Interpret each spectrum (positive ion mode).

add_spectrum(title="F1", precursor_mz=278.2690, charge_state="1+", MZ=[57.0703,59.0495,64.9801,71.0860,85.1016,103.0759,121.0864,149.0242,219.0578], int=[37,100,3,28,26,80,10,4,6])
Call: Tentatively 1-[2-(2-methoxyethoxy)ethoxy]decane, CCCCCCCCCCOCCOCCOC or a related isomer (C15H32O3, [M+NH4]+). Likely class: Organooxygen compounds. (p = 0.52). Eluted at 1237 s. Energy setting: 35.
Peak assignments: 57.0703 C4H9+; 59.0495 C3H7O+; 71.0860 C5H11+; 85.1016 C6H13+; 103.0759 C5H11O2+; 121.0864 C5H13O3+
Ranked candidates for C15H32O3 [M+NH4]+: 1-[2-(2-methoxyethoxy)ethoxy]decane, CCCCCCCCCCOCCOCCOC: 52%; 2-(1-decoxypropan-2-yloxy)ethanol, CCCCCCCCCCOCC(C)OCCO: 4%; something else: 44%

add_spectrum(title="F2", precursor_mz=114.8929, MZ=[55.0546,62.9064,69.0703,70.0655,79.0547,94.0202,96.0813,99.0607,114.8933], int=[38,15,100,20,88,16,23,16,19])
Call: Formula: undetermined. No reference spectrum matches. Eluted at 1238 s. Energy setting: 35.

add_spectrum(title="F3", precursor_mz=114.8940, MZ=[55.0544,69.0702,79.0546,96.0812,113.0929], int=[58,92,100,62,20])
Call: Formula: undetermined. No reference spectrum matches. Eluted at 1236 s. Energy setting: 35.

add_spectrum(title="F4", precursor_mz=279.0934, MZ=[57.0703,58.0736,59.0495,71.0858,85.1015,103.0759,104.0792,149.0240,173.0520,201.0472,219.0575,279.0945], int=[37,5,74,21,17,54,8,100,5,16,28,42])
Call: Ion formula probably C18H16OP+. The spectrum may be mixed. Eluted at 1239 s. Energy setting: 35.

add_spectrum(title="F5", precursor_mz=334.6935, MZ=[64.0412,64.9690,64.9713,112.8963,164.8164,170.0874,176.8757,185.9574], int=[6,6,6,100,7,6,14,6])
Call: Reads as inorganic or metal-containing ion. (p = 0.65). Eluted at 1240 s. Energy setting: 35.

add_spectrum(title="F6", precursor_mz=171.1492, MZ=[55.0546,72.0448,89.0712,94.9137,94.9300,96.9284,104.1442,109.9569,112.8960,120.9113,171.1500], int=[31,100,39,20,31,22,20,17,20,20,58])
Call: Ion C9H19N2O+, likely [M+H]+ of C9H18N2O; structure open. This scan alone may not settle the call. (p = 0.89). Eluted at 1239 s. Energy setting: 35.
Peak assignments: 55.0546 C4H7+; 72.0448 C3H6NO+ (loss of C6H13N); 89.0712 C3H9N2O+ (loss of C6H10); 171.1500 C9H19N2O+ precursor
Ranked candidates for C9H18N2O [M+H]+: 3-Cyclohexyl-1,1-dimethylurea, CN(C)C(=O)NC1CCCCC1: 35%; something else: 65%

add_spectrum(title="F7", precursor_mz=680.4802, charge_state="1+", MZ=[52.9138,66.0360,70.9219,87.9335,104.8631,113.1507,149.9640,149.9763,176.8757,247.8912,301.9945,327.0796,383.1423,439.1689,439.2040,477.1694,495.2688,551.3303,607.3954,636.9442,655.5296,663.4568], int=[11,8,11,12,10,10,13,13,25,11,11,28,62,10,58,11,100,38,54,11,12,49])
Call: Ion C42H67NO4P+, likely [M+NH4]+ of C42H63O4P; structure open. (p = 0.82). Eluted at 1238 s. Energy setting: 35.
Peak assignments: 327.0796 C18H16O4P+; 383.1423 C22H24O4P+; 439.2040 C26H32O4P+; 495.2688 C30H40O4P+; 551.3303 C34H48O4P+; 607.3954 C38H56O4P+ (loss of C4H11N); 663.4568 C42H64O4P+ (loss of NH3)
Ranked candidates for C42H63O4P [M+NH4]+: Tris(2,4-di-tert-butylphenyl)phosphate, CC(C)(C)c1ccc(OP(=O)(Oc2ccc(C(C)(C)C)cc2C(C)(C)C)Oc2ccc(C(C)(C)C)cc2C(C)(C)C)c(C(C)(C)C)c1: 30%; something else: 70%

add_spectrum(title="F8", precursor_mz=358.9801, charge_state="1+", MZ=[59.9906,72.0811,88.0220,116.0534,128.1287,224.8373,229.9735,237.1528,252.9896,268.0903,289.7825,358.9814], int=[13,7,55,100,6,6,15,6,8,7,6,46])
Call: Probably not a sample metabolite as such: aluminium adduct ion, AlC15H8O7S+. (p = 0.62). Eluted at 1238 s. Energy setting: 35.

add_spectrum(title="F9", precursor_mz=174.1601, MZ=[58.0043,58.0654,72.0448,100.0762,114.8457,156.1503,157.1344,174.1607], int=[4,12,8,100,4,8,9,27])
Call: Tentatively N-[3-(3-aminopropylamino)propyl]acetamide, CC(=O)NCCCNCCCN (C8H19N3O, [M+H]+). Likely class: Carboxylic acids and derivatives. (p = 0.52). Eluted at 1238 s. Energy setting: 35.
Peak assignments: 58.0654 C3H8N+; 72.0448 C3H6NO+; 100.0762 C5H10NO+ (loss of C3H10N2); 156.1503 C8H18N3+ (loss of H2O); 157.1344 C8H17N2O+ (loss of NH3); 174.1607 C8H20N3O+ precursor
Ranked candidates for C8H19N3O [M+H]+: N-[3-(3-aminopropylamino)propyl]acetamide, CC(=O)NCCCNCCCN: 52%; something else: 48%

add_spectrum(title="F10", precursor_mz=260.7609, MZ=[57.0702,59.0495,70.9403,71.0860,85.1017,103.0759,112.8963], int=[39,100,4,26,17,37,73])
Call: Formula: undetermined. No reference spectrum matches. The spectrum may be mixed. Eluted at 1240 s. Energy setting: 35.

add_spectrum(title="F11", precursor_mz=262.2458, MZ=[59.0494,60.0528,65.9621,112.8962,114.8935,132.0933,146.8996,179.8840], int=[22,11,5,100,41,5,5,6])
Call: The ion is C15H33O3+. What was isolated is the M+1 isotope of that ion. Eluted at 1239 s. Energy setting: 35.

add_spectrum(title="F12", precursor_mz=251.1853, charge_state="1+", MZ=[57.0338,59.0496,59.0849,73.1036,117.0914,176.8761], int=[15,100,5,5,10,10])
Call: Tentatively Tetrapropylene glycol, CC(O)COC(C)COC(C)COC(C)CO (C12H26O5, [M+H]+). Likely class: Organooxygen compounds. (p = 0.53). Eluted at 1239 s. Energy setting: 35.
Peak assignments: 57.0338 C3H5O+; 59.0496 C3H7O+; 59.0849 C4H11+; 117.0914 C6H13O2+
Ranked candidates for C12H26O5 [M+H]+: Tetrapropylene glycol, CC(O)COC(C)COC(C)COC(C)CO: 53%; CC(O)COC(C)COCC(C)OCC(C)O: 6%; 1-[2-[2-(2-hydroxypropoxy)propoxy]propoxy]propan-2-ol, CC(O)COCC(C)OCC(C)OCC(C)O: 5%; CC(O)COCC(C)OC(C)COCC(C)O: 5%; 3-[3-[3-(3-hydroxypropoxy)propoxy]propoxy]propan-1-ol, OCCCOCCCOCCCOCCCO: 5%; something else: 26%

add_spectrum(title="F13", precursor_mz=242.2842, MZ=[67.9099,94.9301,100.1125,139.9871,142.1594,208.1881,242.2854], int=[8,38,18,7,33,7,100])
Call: The ion is C16H36N+. Eluted at 1238 s. Energy setting: 35.

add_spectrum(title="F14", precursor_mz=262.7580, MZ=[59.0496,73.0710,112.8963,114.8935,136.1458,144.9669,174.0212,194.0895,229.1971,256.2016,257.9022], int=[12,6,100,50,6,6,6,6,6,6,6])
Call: Reads as inorganic or metal-containing ion. This scan alone may not settle the call. (p = 0.78) The spectrum may be mixed. Eluted at 1240 s. Energy setting: 35.

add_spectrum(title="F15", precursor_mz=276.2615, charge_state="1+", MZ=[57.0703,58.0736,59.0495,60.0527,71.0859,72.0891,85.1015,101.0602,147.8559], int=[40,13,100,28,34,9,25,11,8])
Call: Ion C16H35O3+, likely [M+H]+ of C16H34O3; structure open. What was isolated is the M+1 isotope of that ion. (p = 0.92). Eluted at 1237 s. Energy setting: 35.

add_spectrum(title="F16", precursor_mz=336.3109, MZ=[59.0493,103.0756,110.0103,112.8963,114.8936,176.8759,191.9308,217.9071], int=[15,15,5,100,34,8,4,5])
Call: Ion formula probably C18H42NO4+. This scan alone may not settle the call. Much of the strong signal is not assigned to this ion. The spectrum may be mixed. Eluted at 1240 s. Energy setting: 35.

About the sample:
Sample origin: Vibrio cholerae
Instrument: Thermo Fusion Orbitrap
Method: hilic pos
Material: bacterial cells
Strain: N16961 background
Run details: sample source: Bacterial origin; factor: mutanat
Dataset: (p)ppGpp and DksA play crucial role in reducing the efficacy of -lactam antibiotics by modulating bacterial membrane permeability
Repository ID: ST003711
